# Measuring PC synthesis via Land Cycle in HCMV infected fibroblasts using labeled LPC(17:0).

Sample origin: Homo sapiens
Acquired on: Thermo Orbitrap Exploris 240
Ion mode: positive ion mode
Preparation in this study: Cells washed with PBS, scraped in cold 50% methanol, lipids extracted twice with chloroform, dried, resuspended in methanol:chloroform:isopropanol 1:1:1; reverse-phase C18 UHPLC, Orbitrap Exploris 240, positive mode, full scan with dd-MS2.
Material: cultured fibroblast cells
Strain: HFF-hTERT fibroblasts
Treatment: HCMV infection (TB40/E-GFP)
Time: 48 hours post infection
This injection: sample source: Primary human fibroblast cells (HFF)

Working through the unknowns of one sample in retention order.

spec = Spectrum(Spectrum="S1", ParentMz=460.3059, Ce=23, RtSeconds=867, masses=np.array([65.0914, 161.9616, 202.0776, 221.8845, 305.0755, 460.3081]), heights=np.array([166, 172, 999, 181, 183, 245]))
Ranked ion formulas (unconfirmed): C27H42NO5+ 0.09.

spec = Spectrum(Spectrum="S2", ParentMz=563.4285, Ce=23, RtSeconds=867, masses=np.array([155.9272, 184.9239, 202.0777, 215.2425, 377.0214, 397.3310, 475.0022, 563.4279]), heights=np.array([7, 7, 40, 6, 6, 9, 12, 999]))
Ion formula C32H60NaO6+; adduct and structure open. Another ion of the same compound would help confirm this.

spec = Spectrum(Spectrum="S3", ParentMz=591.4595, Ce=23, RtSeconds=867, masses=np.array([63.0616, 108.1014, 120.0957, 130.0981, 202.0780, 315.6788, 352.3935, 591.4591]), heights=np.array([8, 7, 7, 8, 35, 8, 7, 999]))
Best ion formula, uncertain: C34H64NaO6+. This scan alone may not settle the call.

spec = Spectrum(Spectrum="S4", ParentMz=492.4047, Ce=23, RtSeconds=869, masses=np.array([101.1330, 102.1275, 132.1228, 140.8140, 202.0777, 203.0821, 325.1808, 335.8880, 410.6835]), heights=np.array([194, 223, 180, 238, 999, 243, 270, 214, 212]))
Best ion formula, uncertain: C30H54NO4+. This scan alone may not settle the call.

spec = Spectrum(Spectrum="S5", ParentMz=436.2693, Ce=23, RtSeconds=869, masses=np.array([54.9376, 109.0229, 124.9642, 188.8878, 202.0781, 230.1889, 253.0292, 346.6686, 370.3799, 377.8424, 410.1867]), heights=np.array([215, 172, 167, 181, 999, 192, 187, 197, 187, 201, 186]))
Best ion formula, uncertain: C24H38NO6+. This scan alone may not settle the call. Much of the strong signal is not assigned to this ion.

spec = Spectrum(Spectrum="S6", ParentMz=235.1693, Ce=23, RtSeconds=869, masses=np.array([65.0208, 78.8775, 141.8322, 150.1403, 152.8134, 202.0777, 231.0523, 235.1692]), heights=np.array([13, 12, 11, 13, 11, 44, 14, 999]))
Best ion formula, uncertain: C15H23O2+. This scan alone may not settle the call.

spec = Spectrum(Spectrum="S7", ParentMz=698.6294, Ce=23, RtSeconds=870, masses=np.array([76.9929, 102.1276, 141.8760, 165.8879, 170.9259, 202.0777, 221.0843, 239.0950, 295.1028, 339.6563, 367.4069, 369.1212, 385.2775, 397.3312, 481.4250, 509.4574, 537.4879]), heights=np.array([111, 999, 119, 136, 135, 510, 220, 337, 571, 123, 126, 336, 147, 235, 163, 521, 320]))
Ion formula C42H84NO6+; adduct and structure open.

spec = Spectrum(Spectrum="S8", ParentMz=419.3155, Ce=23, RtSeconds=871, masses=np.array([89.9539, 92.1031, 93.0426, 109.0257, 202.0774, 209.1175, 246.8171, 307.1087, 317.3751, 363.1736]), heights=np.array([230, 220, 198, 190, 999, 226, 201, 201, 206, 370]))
Best ion formula, uncertain: C26H43O4+.

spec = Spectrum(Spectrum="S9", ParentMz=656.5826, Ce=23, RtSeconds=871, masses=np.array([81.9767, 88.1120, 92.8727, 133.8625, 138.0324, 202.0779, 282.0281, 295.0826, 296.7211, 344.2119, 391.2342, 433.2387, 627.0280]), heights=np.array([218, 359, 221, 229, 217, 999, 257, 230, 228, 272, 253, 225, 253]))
Best ion formula, uncertain: C39H78NO6+. This scan alone may not settle the call.

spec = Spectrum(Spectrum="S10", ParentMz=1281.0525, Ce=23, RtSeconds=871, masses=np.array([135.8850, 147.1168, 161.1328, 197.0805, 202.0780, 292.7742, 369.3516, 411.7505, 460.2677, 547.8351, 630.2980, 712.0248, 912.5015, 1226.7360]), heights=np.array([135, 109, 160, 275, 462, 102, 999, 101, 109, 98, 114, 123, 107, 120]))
No confident match or formula.

spec = Spectrum(Spectrum="S11", ParentMz=787.7306, Ce=23, RtSeconds=872, masses=np.array([161.9393, 184.0738, 202.0775, 236.0199, 309.3445, 338.8556, 369.3508, 374.8325, 419.3863, 466.3511, 787.7309]), heights=np.array([11, 26, 66, 11, 10, 11, 25, 10, 214, 9, 999]), annotation=["", "", "", "", "", "", "C27H45+", "", "C26H52NaO2+", "", "precursor"])
Tentatively CCCCCCCCCCCCCCCCCCCCCCCCCC(=O)OC1CCC2(C)C(=CCC3C2CCC2(C)C(C(C)CCCC(C)C)CCC32)C1 or a related isomer (C53H96O2, [M+Na]+). (p = 0.58).
Candidates for C53H96O2 [M+Na]+, with the chance of each: CCCCCCCCCCCCCCCCCCCCCCCCCC(=O)OC1CCC2(C)C(=CCC3C2CCC2(C)C(C(C)CCCC(C)C)CCC32)C1 0.58; something else 0.42

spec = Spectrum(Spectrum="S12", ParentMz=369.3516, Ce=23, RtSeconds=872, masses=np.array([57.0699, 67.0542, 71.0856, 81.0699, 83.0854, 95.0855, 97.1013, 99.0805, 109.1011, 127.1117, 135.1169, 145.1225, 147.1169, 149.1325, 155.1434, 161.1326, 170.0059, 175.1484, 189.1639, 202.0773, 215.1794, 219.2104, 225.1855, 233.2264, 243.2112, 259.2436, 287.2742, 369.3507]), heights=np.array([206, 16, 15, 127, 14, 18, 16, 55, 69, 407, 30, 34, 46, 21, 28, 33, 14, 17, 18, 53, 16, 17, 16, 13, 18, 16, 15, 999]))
Ion formula C27H45+; adduct and structure open. This scan alone may not settle the call. The spectrum may be mixed.

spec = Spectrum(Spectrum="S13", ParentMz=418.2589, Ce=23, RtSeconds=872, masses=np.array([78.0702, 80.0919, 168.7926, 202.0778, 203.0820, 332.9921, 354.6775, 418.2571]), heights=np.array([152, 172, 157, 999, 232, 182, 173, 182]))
Best ion formula, uncertain: C24H36NO5+. Another ion of the same compound would help confirm this.

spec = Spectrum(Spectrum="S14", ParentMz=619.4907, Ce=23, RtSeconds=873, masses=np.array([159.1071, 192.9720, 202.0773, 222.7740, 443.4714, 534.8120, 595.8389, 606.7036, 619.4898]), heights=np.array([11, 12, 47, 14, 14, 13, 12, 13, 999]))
Best ion formula, uncertain: C36H68NaO6+. Another ion of the same compound would help confirm this.

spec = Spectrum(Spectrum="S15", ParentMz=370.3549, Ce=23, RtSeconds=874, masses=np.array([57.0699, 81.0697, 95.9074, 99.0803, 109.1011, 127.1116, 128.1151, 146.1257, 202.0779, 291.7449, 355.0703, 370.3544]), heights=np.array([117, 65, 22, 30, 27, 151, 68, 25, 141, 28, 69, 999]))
Ion formula C27H45+; adduct and structure open. What was isolated is the M+1 isotope of that ion.

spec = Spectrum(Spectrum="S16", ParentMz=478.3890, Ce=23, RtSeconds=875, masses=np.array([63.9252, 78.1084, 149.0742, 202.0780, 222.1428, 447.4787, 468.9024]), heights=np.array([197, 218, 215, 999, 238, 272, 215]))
Best ion formula, uncertain: C29H52NO4+. Much of the strong signal is not assigned to this ion. The spectrum may be mixed.

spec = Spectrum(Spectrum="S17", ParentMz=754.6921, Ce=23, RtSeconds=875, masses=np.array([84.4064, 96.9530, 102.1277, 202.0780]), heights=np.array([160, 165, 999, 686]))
Best ion formula, uncertain: C46H92NO6+.

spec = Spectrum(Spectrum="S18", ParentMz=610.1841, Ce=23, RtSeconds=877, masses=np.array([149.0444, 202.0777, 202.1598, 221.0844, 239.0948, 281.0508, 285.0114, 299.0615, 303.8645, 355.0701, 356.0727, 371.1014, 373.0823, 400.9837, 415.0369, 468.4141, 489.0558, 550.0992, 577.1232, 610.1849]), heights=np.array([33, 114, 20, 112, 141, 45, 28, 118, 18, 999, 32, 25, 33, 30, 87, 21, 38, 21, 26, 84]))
Likely siloxane background ion. (p = 0.95)

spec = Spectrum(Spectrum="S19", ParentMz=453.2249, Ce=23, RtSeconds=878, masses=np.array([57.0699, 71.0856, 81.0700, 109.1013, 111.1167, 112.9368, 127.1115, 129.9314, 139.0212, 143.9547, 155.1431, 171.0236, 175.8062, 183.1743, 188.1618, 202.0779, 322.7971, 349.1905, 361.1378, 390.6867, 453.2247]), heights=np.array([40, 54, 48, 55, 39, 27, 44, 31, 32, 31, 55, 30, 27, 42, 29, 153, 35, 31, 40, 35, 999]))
No confident match or formula. The spectrum may be mixed.
